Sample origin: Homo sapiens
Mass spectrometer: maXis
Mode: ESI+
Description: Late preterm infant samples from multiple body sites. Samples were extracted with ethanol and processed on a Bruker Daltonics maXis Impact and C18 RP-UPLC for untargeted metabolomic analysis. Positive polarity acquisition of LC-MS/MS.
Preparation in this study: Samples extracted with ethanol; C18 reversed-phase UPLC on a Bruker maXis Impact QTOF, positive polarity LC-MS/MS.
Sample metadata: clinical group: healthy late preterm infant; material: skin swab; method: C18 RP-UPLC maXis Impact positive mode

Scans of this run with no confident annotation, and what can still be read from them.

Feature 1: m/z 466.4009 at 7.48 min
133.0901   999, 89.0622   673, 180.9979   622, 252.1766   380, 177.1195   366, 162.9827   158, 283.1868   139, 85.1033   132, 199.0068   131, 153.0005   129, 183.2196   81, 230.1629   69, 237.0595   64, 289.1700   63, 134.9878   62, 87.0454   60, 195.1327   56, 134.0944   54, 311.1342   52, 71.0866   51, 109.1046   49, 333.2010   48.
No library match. Formula: undetermined. Fragments with one fitting formula: 87.0454 C4H7O2+, 71.0866 C5H11+.

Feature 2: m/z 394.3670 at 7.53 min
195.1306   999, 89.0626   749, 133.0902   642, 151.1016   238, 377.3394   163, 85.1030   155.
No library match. Formula: undetermined. Precursor loses NH3 to 377.3394. Fragments with one fitting formula: 85.1030 C6H13+.

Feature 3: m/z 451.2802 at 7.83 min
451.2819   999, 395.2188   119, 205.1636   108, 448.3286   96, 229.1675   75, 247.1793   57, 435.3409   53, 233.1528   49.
Tentative composition C27H40NaO4+. Another ion of the same compound would help confirm this.

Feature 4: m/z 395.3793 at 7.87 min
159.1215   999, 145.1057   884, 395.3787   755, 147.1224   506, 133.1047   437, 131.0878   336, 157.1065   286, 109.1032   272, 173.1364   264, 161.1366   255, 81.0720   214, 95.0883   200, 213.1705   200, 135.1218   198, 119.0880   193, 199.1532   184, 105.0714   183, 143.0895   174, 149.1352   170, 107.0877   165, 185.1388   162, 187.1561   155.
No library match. Formula: undetermined. Fragments with one fitting formula: 109.1032 C8H13+.

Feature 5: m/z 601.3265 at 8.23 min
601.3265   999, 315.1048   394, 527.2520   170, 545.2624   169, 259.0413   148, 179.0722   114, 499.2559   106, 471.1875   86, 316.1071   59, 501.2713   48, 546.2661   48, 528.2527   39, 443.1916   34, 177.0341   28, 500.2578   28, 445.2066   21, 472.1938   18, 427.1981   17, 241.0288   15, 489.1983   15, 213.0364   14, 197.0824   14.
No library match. Candidate ion formulas, none certain: C30H49O12+ 0.09. Precursor loses C4H8 to 545.2624.

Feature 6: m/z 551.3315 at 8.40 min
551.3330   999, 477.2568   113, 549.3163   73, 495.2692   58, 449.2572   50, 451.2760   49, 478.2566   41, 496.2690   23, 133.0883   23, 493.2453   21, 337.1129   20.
Likely formula C33H43FN2O4 ([M+H]+, ion C33H44FN2O4+). Estimated probability 0.73.
Peaks: 477.2568 = C29H34FN2O3+; 493.2453 = C29H34FN2O4+; 495.2692 = C29H36FN2O4+; 551.3330 = C33H44FN2O4+ (precursor)
Chance of each structure for C33H43FN2O4 [M+H]+: Cc1nc2c(cc(C3CCC(C)(C)CC3)n2C)c(-c2cc(F)c3c(c2C)CCCO3)c1C(OC(C)(C)C)C(=O)O: 43%; other: 57%

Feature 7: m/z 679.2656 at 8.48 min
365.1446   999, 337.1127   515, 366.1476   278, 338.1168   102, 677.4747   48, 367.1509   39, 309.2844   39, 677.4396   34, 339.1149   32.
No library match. Candidate ion formulas, none certain: C33H43O15+ 0.17.

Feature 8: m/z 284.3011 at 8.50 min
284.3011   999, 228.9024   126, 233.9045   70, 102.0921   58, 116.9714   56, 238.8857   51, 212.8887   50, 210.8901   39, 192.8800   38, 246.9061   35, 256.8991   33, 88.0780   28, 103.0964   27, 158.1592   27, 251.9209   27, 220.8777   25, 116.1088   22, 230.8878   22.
Likely inorganic or metal-containing ion. Estimated probability 0.80.

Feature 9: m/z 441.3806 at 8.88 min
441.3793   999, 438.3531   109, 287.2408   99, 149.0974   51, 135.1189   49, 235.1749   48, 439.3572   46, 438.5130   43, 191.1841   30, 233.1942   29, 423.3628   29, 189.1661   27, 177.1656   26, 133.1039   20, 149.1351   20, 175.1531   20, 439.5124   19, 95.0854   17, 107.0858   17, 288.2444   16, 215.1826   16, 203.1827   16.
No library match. Formula: undetermined. Fragments with one fitting formula: 135.1189 C10H15+.

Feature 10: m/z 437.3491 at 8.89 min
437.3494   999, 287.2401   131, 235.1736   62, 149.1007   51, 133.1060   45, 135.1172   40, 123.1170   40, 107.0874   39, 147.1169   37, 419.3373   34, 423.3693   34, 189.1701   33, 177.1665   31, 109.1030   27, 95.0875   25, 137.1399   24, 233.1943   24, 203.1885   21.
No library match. Formula: undetermined. Precursor loses H2O to 419.3373. Fragments with one fitting formula: 109.1030 C8H13+, 107.0874 C8H11+, 95.0875 C7H11+.

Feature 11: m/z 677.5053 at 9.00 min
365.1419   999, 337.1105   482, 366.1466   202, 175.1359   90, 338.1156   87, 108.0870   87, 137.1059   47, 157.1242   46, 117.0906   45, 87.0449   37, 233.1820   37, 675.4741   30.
Tentative composition C37H70N2NaO7+. A better scan would help confirm this.

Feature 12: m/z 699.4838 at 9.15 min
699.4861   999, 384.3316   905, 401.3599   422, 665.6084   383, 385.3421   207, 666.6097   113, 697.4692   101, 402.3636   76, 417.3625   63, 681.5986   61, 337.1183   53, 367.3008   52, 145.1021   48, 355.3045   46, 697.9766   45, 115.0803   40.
Tentative composition C38H69NO8P+. What was isolated is the M+1 isotope of that ion.

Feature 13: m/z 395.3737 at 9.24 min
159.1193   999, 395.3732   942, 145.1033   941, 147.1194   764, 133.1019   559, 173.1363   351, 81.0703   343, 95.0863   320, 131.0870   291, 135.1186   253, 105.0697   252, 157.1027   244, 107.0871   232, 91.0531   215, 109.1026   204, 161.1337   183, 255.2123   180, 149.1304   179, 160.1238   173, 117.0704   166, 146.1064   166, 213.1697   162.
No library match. Formula: undetermined. Fragments with one fitting formula: 135.1186 C10H15+, 109.1026 C8H13+, 107.0871 C8H11+, 95.0863 C7H11+.

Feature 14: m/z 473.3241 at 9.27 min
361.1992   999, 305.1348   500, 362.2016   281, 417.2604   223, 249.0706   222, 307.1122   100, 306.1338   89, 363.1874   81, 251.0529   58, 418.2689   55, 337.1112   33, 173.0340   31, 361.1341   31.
Tentative composition C29H46O3P+. A better scan would help confirm this. Much of the strong signal is not assigned to this ion.

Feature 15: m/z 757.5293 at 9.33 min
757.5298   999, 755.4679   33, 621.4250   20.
Tentative composition C42H75N2NaO6P+. Another ion of the same compound would help confirm this.

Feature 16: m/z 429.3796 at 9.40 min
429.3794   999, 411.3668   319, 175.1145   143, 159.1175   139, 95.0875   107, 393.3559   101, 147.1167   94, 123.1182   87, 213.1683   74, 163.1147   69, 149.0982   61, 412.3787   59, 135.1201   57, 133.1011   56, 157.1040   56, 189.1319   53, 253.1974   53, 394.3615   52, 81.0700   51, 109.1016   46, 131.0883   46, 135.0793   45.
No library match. Formula: undetermined. Precursor loses H2O to 411.3668, 2 H2O to 393.3559. Fragments with one fitting formula: 123.1182 C9H15+, 95.0875 C7H11+.

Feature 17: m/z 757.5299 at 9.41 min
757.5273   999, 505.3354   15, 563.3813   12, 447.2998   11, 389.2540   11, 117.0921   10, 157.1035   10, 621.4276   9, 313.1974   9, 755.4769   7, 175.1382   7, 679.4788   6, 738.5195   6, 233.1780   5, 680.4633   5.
Tentative composition C42H75N2NaO6P+. Another ion of the same compound would help confirm this. Estimated probability 0.86.
Peaks: 117.0921 = C6H13O2+; 679.4788 = C36H69N2NaO6P+; 757.5273 = C42H75N2NaO6P+ (precursor)

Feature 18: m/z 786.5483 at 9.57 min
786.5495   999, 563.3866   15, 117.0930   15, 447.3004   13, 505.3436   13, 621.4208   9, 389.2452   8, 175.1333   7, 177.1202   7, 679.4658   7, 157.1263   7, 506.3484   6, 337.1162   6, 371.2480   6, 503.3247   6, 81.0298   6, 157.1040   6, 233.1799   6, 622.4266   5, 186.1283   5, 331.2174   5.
Tentatively the lipid PC O-36:6 (C44H78NO7P, [M+Na]+). Another ion of the same compound would help confirm this. Estimated probability 0.63.
Peaks: 81.0298 = C3H6NaO+; 117.0930 = C6H13O2+; 175.1333 = C9H19O3+; 186.1283 = C13H16N+; 786.5495 = C44H78NNaO7P+ (precursor)

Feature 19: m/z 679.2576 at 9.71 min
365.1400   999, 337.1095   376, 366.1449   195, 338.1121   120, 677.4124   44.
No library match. Candidate ion formulas, none certain: C33H43O15+ 0.22; C40H39O10+ 0.12.

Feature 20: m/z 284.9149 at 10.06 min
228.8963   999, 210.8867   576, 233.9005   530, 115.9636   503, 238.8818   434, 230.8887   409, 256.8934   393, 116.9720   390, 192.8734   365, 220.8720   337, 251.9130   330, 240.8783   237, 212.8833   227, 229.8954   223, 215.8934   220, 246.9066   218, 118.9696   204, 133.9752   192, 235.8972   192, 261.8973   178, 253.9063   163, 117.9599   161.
Likely inorganic or metal-containing ion. Estimated probability 0.80.

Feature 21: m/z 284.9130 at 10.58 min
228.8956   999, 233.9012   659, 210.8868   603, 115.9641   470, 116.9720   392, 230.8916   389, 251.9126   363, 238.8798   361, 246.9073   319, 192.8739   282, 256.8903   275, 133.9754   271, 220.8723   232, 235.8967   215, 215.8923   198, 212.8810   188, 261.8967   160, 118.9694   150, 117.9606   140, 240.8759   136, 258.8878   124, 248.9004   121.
Likely inorganic or metal-containing ion. Estimated probability 0.80.

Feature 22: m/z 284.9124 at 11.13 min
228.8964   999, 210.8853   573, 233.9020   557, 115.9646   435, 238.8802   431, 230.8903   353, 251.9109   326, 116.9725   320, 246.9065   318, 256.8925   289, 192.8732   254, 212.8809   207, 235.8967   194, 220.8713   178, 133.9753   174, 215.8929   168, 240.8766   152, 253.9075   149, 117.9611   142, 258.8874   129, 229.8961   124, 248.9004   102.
Likely inorganic or metal-containing ion. Estimated probability 0.80.
